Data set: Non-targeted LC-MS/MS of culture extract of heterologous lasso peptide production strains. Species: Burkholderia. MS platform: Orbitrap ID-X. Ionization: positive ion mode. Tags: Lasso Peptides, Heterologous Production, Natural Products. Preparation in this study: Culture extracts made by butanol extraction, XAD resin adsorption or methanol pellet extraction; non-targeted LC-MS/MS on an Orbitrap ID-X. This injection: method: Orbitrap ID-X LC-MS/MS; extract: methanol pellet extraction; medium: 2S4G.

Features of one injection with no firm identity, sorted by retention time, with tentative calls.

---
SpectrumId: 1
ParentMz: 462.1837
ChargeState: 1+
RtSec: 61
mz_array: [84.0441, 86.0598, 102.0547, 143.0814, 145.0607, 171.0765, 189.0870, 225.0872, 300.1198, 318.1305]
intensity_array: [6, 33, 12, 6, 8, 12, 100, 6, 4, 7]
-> Tentative composition C17H28N5O10+. Estimated probability 0.59.

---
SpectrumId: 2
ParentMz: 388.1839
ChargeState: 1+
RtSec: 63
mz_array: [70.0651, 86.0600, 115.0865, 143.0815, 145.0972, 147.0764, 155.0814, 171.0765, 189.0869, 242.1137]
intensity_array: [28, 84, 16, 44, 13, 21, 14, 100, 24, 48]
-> Tentative composition C15H26N5O7+. Estimated probability 0.68.

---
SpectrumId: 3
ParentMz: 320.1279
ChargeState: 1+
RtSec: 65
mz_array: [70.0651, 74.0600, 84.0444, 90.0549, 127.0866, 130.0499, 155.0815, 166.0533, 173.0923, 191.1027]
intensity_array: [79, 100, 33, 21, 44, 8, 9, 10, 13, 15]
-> C12H22N3O5S+; most likely C12H21N3O5S as [M+H]+. No structure assigned. This scan alone may not settle the call. Estimated probability 0.77.

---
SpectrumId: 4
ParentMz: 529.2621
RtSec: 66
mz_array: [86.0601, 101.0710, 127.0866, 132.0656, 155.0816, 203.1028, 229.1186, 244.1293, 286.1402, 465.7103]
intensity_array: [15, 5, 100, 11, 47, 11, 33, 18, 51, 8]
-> Peaks explained: 286.1402 C12H20N3O5+, 155.0816 C7H11N2O2+, 127.0866 C6H11N2O+. C22H37N6O9+; most likely C22H36N6O9 as [M+H]+. No structure assigned. Estimated probability 0.78.

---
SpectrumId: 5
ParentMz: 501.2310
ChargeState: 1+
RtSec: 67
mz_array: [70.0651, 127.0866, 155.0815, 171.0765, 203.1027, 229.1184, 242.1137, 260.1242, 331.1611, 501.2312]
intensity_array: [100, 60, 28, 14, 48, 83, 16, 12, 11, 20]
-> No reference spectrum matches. Candidate ion formulas, none certain: C20H33N6O9+ 0.14. By mass alone: 171.0765 C7H11N2O3+, 155.0815 C7H11N2O2+, 127.0866 C6H11N2O+, 70.0651 C4H8N+.

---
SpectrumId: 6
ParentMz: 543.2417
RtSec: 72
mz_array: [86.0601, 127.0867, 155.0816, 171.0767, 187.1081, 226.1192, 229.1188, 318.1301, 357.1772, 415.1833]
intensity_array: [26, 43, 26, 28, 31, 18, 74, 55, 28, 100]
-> C22H35N6O10+; most likely C22H34N6O10 as [M+H]+. No structure assigned. This scan alone may not settle the call. Estimated probability 0.84.

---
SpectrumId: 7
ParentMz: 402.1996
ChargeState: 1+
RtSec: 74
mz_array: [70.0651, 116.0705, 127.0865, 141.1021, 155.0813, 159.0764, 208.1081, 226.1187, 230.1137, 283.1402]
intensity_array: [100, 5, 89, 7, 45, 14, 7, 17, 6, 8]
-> C16H28N5O7+; most likely C16H27N5O7 as [M+H]+. No structure assigned. Likely class: Polypeptides. Estimated probability 0.83.
Ranked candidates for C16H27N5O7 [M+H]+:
0.15 CC(NC(=O)C1CCCN1C(=O)CN)C(=O)NCC(=O)NC(C(=O)O)C(C)O (in silico)
0.85 none of these

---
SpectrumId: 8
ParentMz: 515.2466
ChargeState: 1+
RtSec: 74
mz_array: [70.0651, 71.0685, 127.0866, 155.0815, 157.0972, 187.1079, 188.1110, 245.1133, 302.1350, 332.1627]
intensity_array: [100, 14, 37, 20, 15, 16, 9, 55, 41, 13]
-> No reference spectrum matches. No confident formula. By mass alone: 157.0972 C7H13N2O2+, 155.0815 C7H11N2O2+, 127.0866 C6H11N2O+, 70.0651 C4H8N+.

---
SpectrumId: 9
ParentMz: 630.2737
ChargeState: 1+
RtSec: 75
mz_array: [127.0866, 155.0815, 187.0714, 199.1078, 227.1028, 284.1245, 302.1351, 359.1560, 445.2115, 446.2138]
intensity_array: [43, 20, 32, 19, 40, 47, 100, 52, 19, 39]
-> Tentative composition C25H40N7O12+. Estimated probability 0.57.

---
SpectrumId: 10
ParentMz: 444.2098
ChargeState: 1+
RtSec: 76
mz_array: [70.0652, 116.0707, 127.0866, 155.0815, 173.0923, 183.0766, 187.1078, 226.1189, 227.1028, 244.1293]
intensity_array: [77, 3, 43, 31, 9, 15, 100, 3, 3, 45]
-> Fragments: 244.1293 C10H18N3O4+, 187.1078 C8H15N2O3+, 183.0766 C8H11N2O3+, 155.0815 C7H11N2O2+, 127.0866 C6H11N2O+, 70.0652 C4H8N+. C18H30N5O8+; most likely C18H29N5O8 as [M+H]+. No structure assigned. Estimated probability 0.77.
Ranked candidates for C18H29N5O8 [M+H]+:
0.16 COC(=O)CNC(=O)C1CCCN1C(=O)CNC(=O)C(CCC(O)C(N)=O)NC(C)=O
0.84 none of these

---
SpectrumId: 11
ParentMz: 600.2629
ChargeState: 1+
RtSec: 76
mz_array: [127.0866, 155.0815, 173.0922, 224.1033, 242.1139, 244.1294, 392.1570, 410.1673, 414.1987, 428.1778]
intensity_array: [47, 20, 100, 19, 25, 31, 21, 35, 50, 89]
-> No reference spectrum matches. No confident formula. By mass alone: 173.0922 C7H13N2O3+, 155.0815 C7H11N2O2+, 127.0866 C6H11N2O+.

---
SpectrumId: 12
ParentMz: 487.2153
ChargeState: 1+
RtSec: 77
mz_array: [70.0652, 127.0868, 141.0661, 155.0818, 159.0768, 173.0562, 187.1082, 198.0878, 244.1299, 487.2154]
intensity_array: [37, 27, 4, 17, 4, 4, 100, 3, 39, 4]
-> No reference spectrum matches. Candidate ion formulas, none certain: C19H31N6O9+ 0.10. By mass alone: 155.0818 C7H11N2O2+, 127.0868 C6H11N2O+, 70.0652 C4H8N+.

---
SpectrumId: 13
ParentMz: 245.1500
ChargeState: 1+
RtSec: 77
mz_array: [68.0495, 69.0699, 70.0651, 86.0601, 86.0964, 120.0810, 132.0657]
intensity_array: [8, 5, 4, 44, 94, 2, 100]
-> Likely CC(C)CC(N)C(=O)N1CC(O)CC1C(=O)O or a close isomer (C11H20N2O4, [M+H]+). Likely class: Carboxylic acids and derivatives. Estimated probability 0.70.
Ranked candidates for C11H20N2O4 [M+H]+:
0.70 CC(C)CC(N)C(=O)N1CC(O)CC1C(=O)O
0.13 isoleucyl-hydroxyproline, CCC(C)C(N)C(=O)N1CC(O)CC1C(=O)O
0.17 none of these

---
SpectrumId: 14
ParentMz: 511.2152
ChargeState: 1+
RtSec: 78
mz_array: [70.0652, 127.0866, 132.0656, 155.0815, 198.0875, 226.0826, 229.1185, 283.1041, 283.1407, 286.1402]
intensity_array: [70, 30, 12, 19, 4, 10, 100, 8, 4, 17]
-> Tentative composition C21H31N6O9+. Estimated probability 0.68.

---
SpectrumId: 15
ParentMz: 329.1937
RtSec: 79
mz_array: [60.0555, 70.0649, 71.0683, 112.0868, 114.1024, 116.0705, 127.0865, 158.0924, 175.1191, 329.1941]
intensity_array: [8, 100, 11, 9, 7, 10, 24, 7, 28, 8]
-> Tentatively H-Gly-Pro-Arg-OH, NCC(=O)N1CCCC1C(=O)NC(CCCN=C(N)N)C(=O)O or a related isomer (C13H24N6O4, [M+H]+). Likely class: Polypeptides. Estimated probability 0.65.
Ranked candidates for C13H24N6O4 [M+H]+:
0.65 H-Gly-Pro-Arg-OH, NCC(=O)N1CCCC1C(=O)NC(CCCN=C(N)N)C(=O)O
0.35 none of these

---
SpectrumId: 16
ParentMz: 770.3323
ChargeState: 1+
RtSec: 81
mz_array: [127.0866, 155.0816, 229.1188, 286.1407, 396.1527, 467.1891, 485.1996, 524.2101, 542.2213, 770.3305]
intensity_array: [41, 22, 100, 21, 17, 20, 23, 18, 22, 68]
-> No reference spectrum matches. No confident formula. By mass alone: 155.0816 C7H11N2O2+, 127.0866 C6H11N2O+.

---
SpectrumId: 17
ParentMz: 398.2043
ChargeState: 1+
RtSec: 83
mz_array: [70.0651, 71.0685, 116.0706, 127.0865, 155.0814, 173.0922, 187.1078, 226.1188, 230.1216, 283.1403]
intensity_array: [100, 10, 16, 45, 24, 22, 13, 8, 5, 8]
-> Fragments: 127.0865 C6H11N2O+, 70.0651 C4H8N+. Likely CC(NC(=O)C1CCCN1C(=O)CN)C(=O)NCC(=O)N1CCCC1C(=O)O or a close isomer (C17H27N5O6, [M+H]+). Likely class: Polypeptides. Estimated probability 0.77.
Ranked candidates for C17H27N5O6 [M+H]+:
0.77 CC(NC(=O)C1CCCN1C(=O)CN)C(=O)NCC(=O)N1CCCC1C(=O)O
0.23 none of these

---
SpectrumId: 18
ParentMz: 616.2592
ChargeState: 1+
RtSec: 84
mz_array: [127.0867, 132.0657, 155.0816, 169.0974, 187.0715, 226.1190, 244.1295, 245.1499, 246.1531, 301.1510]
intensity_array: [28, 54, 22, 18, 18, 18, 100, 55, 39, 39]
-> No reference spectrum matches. No confident formula. By mass alone: 169.0974 C8H13N2O2+, 155.0816 C7H11N2O2+, 132.0657 C5H10NO3+, 127.0867 C6H11N2O+.

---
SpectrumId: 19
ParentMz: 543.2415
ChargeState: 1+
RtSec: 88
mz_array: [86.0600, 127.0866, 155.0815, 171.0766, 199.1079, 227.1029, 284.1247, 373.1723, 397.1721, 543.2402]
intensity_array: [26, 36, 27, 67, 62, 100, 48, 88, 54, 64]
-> C22H35N6O10+; most likely C22H34N6O10 as [M+H]+. No structure assigned. Estimated probability 0.75.
Ranked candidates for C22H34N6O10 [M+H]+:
0.15 CC(NC(=O)CNC(=O)C(CCC(=O)O)NC(=O)C1CCCN1C(=O)CNC(=O)C1CC(O)CN1)C(=O)O (in silico)
0.85 none of these

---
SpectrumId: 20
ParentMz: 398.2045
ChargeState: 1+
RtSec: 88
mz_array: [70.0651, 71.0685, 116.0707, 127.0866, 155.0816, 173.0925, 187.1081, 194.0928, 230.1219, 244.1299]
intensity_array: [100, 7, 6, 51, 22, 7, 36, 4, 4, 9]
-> Likely CC(NC(=O)C1CCCN1C(=O)CN)C(=O)NCC(=O)N1CCCC1C(=O)O or a close isomer (C17H27N5O6, [M+H]+). Likely class: Polypeptides. Estimated probability 0.75.
Ranked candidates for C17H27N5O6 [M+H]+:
0.75 CC(NC(=O)C1CCCN1C(=O)CN)C(=O)NCC(=O)N1CCCC1C(=O)O
0.25 none of these

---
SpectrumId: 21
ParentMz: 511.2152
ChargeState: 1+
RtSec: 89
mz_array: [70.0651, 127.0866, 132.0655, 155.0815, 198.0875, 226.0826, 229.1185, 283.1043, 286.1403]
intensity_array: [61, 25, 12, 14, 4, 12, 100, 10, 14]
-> Tentative composition C21H31N6O9+. Estimated probability 0.68.

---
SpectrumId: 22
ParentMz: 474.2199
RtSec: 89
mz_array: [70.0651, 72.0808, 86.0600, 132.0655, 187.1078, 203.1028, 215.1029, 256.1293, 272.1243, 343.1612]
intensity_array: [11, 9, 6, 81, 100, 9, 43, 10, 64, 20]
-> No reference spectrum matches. No confident formula. By mass alone: 132.0655 C5H10NO3+, 86.0600 C4H8NO+, 72.0808 C4H10N+, 70.0651 C4H8N+.

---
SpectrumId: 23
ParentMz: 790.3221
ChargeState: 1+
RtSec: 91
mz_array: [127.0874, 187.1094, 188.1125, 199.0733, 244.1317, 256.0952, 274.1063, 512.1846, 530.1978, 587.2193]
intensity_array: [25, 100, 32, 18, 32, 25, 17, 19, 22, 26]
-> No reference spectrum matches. No confident formula.

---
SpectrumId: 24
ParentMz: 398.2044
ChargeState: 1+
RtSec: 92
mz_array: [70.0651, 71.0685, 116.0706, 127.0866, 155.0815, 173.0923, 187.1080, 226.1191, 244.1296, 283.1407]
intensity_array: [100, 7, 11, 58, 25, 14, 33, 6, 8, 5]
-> Likely CC(NC(=O)C1CCCN1C(=O)CN)C(=O)NCC(=O)N1CCCC1C(=O)O or a close isomer (C17H27N5O6, [M+H]+). Estimated probability 0.76.
Ranked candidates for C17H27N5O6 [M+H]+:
0.76 CC(NC(=O)C1CCCN1C(=O)CN)C(=O)NCC(=O)N1CCCC1C(=O)O
0.24 none of these

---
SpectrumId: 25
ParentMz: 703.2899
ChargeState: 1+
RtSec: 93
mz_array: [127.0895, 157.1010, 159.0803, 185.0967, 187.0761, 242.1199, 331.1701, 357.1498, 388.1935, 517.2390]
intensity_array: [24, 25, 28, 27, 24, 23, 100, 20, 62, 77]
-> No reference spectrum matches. No confident formula. By mass alone: 157.1010 C12H13+.

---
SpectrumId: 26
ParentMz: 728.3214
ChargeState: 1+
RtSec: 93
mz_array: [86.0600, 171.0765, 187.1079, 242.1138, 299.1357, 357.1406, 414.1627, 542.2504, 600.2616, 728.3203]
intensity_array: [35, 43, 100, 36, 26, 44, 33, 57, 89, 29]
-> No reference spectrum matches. Candidate ion formulas, none certain: C28H50N5O17+ 0.26. By mass alone: 171.0765 C7H11N2O3+, 86.0600 C4H8NO+.

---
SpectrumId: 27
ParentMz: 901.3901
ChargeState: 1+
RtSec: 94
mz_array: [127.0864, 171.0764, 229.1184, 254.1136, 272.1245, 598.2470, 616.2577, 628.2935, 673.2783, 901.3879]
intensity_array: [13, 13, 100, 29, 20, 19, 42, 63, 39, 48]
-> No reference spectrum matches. No confident formula. By mass alone: 171.0764 C7H11N2O3+, 127.0864 C6H11N2O+.

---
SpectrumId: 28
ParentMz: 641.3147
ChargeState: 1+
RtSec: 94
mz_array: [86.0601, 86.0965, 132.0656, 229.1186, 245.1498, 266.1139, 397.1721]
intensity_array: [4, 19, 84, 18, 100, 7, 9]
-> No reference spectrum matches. Candidate ion formulas, none certain: C27H49N2O15+ 0.08. By mass alone: 132.0656 C5H10NO3+, 86.0965 C5H12N+.

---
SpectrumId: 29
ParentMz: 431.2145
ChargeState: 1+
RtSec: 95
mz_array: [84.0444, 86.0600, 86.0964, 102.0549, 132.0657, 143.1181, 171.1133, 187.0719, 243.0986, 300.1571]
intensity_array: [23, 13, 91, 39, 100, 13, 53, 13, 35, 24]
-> C18H31N4O8+; most likely C18H30N4O8 as [M+H]+. No structure assigned. Likely class: Polypeptides. This scan alone may not settle the call. Estimated probability 0.87.
Ranked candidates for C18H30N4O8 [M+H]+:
0.17 CC(C)C(N)C(=O)N1CCCC1C(=O)NC(CO)C(=O)NC(CCC(=O)O)C(=O)O (in silico)
0.83 none of these

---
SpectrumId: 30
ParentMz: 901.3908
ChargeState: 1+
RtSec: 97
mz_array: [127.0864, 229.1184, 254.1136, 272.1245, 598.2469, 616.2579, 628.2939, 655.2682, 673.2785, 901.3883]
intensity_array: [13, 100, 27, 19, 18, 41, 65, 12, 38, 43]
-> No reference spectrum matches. No confident formula. By mass alone: 127.0864 C6H11N2O+.

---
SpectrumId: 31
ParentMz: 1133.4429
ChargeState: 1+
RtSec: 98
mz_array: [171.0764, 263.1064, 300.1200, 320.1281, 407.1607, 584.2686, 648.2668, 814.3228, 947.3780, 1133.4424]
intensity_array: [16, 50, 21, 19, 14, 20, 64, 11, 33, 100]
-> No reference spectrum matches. No confident formula. By mass alone: 171.0764 C7H11N2O3+.

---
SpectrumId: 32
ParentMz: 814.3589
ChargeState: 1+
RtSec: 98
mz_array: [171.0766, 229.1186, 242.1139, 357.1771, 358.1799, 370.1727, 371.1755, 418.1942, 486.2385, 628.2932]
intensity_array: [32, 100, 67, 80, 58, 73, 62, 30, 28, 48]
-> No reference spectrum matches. No confident formula. By mass alone: 171.0766 C7H11N2O3+.

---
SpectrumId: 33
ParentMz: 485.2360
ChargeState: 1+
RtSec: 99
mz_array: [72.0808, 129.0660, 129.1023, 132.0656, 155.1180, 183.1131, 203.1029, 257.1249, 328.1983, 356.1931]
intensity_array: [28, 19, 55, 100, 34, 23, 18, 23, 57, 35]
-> C20H33N6O8+; most likely C20H32N6O8 as [M+H]+. No structure assigned. This scan alone may not settle the call. Estimated probability 0.91.

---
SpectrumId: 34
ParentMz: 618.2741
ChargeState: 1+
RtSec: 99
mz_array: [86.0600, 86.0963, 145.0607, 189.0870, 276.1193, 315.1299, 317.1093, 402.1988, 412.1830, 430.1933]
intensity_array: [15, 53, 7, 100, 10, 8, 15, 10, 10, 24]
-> C24H40N7O12+; most likely C24H39N7O12 as [M+H]+. No structure assigned. This scan alone may not settle the call. Estimated probability 0.86.
